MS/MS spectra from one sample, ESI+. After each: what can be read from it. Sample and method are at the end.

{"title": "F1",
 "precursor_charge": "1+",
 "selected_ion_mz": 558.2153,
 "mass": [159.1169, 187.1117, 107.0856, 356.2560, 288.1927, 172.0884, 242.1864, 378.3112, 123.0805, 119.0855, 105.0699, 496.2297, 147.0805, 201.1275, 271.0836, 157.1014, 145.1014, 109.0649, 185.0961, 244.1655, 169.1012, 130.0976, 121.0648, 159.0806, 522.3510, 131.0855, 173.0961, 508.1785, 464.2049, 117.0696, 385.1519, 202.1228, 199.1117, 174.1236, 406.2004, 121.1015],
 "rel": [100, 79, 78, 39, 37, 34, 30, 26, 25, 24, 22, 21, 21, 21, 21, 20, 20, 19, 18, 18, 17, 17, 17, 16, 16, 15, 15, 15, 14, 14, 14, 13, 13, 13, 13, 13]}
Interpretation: Fragments with one fitting formula: 169.1012 C13H13+, 159.1169 C12H15+, 157.1014 C12H13+, 145.1014 C11H13+, 131.0855 C10H11+, 123.0805 C8H11O+, 121.1015 C9H13+, 121.0648 C8H9O+, 119.0855 C9H11+, 117.0696 C9H9+, 109.0649 C7H9O+, 107.0856 C8H11+, 105.0699 C8H9+. Ranked ion formulas (unconfirmed): C25H36NO13+ (score 0.31, explains 95%). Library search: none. Retention time: 4.6 min.

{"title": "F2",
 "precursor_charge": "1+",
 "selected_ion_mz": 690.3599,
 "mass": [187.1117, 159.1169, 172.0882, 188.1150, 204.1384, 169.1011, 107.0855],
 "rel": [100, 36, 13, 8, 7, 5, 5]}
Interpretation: Fragments with one fitting formula: 169.1011 C13H13+, 159.1169 C12H15+. Formula: undetermined. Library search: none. Retention time: 4.6 min.

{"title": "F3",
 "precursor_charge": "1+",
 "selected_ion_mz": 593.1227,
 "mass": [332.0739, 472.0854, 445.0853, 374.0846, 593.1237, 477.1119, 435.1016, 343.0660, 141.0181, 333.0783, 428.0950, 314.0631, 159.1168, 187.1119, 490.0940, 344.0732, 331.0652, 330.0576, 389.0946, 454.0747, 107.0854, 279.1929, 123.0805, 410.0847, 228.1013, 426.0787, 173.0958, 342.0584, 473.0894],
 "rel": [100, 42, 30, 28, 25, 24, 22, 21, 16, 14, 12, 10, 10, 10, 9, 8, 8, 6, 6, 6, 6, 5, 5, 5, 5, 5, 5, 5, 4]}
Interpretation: Fragments with one fitting formula: 159.1168 C12H15+, 123.0805 C8H11O+, 107.0854 C8H11+. Ranked ion formulas (unconfirmed): C18H30N2O18P+ (score 0.34, explains 100%); C25H25N2O15+ (score 0.28, explains 100%); C23H26N2NaO15+ (score 0.08, explains 100%). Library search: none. Retention time: 4.6 min.

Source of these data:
Sample origin: Streptomyces sp.
MS platform: Q Exactive
Study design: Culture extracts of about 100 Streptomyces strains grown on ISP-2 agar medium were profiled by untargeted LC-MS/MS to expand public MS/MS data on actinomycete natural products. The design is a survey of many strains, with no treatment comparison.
Run details: extract: methanol; medium: ISP-2 agar; method: C18 reversed phase, positive mode DDA, Q Exactive; time: 14 days; material: culture extract
Data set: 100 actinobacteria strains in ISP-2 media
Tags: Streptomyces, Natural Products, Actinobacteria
